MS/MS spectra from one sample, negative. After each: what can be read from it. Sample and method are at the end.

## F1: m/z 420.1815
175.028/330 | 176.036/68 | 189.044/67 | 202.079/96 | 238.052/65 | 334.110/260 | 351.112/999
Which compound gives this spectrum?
Likely formula C25H27NO5 ([M-H]-, ion C25H26NO5-). Confidence 0.86.
Assigned peaks: 175.028 = C9H5NO3-•; 176.036 = C9H6NO3-; 238.052 = C14H8NO3-; 351.112 = C20H17NO5-•

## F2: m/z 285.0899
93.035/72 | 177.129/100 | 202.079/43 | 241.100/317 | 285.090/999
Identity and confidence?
Likely formula C14H19ClO4 ([M-H]-, ion C14H18ClO4-). Confidence 0.82.
Candidates for C14H19ClO4 [M-H]-, with the chance of each: 6% CCCCCCCc1cc(O)c(Cl)c(O)c1C(=O)O (in silico); 5% CCCCCCCc1c(Cl)c(O)cc(O)c1C(=O)O (in silico); 89% something else
Assigned peaks: 93.035 = C6H5O-; 177.129 = C12H17O-; 241.100 = C13H18ClO2- (loss of CO2); 285.090 = C14H18ClO4- (precursor)

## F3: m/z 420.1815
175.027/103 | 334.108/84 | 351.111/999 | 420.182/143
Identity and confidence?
Likely formula C25H27NO5 ([M-H]-, ion C25H26NO5-). Confidence 0.88.
Assigned peaks: 175.027 = C9H5NO3-•; 334.108 = C20H16NO4- (loss of C5H10O); 351.111 = C20H17NO5-•; 420.182 = C25H26NO5- (precursor)

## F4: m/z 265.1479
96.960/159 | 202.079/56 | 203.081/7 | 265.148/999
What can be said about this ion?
Likely Dodecyl sulfate, CCCCCCCCCCCCOS(=O)(=O)O or a close isomer (C12H26O4S, [M-H]-). Confidence 0.83.
Candidates for C12H26O4S [M-H]-, with the chance of each: 83% Dodecyl sulfate, CCCCCCCCCCCCOS(=O)(=O)O; 17% something else
Assigned peaks: 96.960 = HO4S-; 265.148 = C12H25O4S- (precursor)

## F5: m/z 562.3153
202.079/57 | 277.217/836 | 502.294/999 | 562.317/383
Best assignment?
Likely the lipid LPC 18:3 (C26H48NO7P, [M+HCOO]-). Confidence 0.72.
Assigned peaks: 277.217 = C18H29O2-; 502.294 = C25H45NO7P- (loss of C2H4O2); 562.317 = C27H49NO9P- (precursor)

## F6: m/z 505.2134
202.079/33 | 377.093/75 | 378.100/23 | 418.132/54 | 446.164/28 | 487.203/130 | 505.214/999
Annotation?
Likely formula C32H30N2O4 ([M-H]-, ion C32H29N2O4-). Confidence 0.81.
Assigned peaks: 377.093 = C24H13N2O3-; 378.100 = C24H14N2O3-•; 418.132 = C27H18N2O3-•; 446.164 = C29H22N2O3-•; 487.203 = C32H27N2O3- (loss of H2O); 505.214 = C32H29N2O4- (precursor)

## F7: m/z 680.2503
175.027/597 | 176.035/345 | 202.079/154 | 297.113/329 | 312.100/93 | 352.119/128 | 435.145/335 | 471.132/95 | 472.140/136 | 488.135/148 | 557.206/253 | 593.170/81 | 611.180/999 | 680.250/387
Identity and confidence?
Candidate ion formulas, none certain: C39H38NO10- 0.69. The first would be C39H39NO10 as [M-H]-. Assuming C39H38NO10-: fragments: 488.135 C27H22NO8-, 472.140 C27H22NO7-, 435.145 C25H23O7-, 352.119 C20H18NO5-, 297.113 C18H17O4-, 176.035 C9H6NO3-.

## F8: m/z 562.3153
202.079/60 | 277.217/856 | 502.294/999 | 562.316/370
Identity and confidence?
Likely the lipid LPC 18:3 (C26H48NO7P, [M+HCOO]-). Confidence 0.72.
Assigned peaks: 277.217 = C18H29O2-; 502.294 = C25H45NO7P- (loss of C2H4O2); 562.316 = C27H49NO9P- (precursor)

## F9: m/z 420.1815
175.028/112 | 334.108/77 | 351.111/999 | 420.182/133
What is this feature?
Likely formula C25H27NO5 ([M-H]-, ion C25H26NO5-). Confidence 0.88.
Assigned peaks: 175.028 = C9H5NO3-•; 334.108 = C20H16NO4- (loss of C5H10O); 351.111 = C20H17NO5-•; 420.182 = C25H26NO5- (precursor)

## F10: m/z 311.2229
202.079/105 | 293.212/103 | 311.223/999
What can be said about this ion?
Ion formula C18H31O4-; adduct and structure open. A better scan would help confirm this.

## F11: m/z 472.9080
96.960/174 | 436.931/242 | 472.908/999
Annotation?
Likely inorganic or metal-containing ion. A better scan would help confirm this. Confidence 0.78.

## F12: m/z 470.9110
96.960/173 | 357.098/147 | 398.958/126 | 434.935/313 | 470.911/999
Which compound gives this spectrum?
Likely inorganic or metal-containing ion. Confidence 0.65.

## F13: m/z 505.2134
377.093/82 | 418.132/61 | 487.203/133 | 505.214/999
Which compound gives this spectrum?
Likely formula C32H30N2O4 ([M-H]-, ion C32H29N2O4-). Confidence 0.82.
Assigned peaks: 377.093 = C24H13N2O3-; 418.132 = C27H18N2O3-•; 487.203 = C32H27N2O3- (loss of H2O); 505.214 = C32H29N2O4- (precursor)

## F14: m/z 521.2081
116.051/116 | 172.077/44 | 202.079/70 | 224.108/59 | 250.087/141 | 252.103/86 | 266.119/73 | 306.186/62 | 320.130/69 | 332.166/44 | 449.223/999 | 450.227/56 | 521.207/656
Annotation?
Candidate ion formulas, none certain: C32H29N2O5- 0.84. The first would be C32H30N2O5 as [M-H]-. Assuming C32H29N2O5-: fragment formulas: 449.223 C30H29N2O2-, 332.166 C22H22NO2-, 320.130 C20H18NO3-, 266.119 C17H16NO2-, 252.103 C16H14NO2-, 250.087 C16H12NO2-, 224.108 C15H14NO-, 172.077 C11H10NO-, 116.051 C8H6N-.

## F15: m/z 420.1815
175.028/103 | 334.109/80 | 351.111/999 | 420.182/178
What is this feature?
Likely formula C25H27NO5 ([M-H]-, ion C25H26NO5-). Confidence 0.88.
Assigned peaks: 175.028 = C9H5NO3-•; 334.109 = C20H16NO4- (loss of C5H10O); 351.111 = C20H17NO5-•; 420.182 = C25H26NO5- (precursor)
